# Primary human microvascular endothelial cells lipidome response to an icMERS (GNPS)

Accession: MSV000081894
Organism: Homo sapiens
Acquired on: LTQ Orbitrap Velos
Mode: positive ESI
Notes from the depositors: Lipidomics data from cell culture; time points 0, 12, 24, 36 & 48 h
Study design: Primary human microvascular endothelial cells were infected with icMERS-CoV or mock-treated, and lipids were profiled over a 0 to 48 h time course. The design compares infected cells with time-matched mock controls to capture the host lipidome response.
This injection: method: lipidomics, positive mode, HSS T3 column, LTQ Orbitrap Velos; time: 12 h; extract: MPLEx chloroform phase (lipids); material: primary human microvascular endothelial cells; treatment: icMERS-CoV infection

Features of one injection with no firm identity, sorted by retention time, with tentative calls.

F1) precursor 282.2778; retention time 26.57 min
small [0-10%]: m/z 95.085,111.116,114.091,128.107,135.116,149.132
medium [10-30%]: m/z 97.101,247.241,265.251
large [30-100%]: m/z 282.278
A weak lead: FA 18:1 amide, C18H35NO, [M+H]+. Estimated probability 0.61.
Annotated peaks: m/z 282.278 C18H36NO+ precursor; m/z 265.251 C18H33O+ (NH3 lost); m/z 247.241 C18H31+ (H2O + NH3 lost); m/z 149.132 C11H17+; m/z 135.116 C10H15+; m/z 128.107 C7H14NO+; m/z 114.091 C6H12NO+; m/z 111.116 C8H15+; m/z 97.101 C7H13+; m/z 95.085 C7H11+

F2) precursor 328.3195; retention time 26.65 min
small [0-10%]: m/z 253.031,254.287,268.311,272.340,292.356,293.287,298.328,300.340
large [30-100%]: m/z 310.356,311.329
Tentative composition C20H42NO2+. Much of the strong signal is not assigned to this ion.

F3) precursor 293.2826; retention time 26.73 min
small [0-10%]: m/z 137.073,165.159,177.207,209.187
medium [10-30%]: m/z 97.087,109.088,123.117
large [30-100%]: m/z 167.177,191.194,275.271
Tentative composition C20H37O+.

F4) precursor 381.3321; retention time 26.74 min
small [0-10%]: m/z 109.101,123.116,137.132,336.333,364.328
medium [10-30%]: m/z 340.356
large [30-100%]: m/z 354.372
Tentative composition C24H45O3+. This scan alone may not settle the call. Much of the strong signal is not assigned to this ion.

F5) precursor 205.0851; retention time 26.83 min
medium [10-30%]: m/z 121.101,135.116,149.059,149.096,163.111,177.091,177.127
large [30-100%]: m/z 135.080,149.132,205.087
Tentative composition C12H13O3+. Estimated probability 0.71.
Annotated peaks: m/z 205.087 C12H13O3+ precursor; m/z 149.096 C10H13O+ (C2O2 lost); m/z 149.059 C9H9O2+ (C3H4O lost); m/z 135.080 C9H11O+ (C3H2O2 lost); m/z 121.101 C9H13+ (C3O3 lost)

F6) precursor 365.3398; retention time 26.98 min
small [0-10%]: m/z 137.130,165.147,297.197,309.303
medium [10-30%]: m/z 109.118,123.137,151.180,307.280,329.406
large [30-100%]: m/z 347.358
The ion is C24H45O2+. This scan alone may not settle the call. Much of the strong signal is not assigned to this ion.

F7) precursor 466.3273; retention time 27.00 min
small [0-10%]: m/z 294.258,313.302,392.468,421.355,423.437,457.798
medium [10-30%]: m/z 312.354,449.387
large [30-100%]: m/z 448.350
The ion is C23H49NO6P+. This scan alone may not settle the call. Much of the strong signal is not assigned to this ion.

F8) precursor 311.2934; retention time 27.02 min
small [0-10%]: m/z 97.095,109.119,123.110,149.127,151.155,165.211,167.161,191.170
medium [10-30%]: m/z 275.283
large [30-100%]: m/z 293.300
Tentative composition C20H39O2+. Another ion of the same compound would help confirm this. Much of the strong signal is not assigned to this ion.
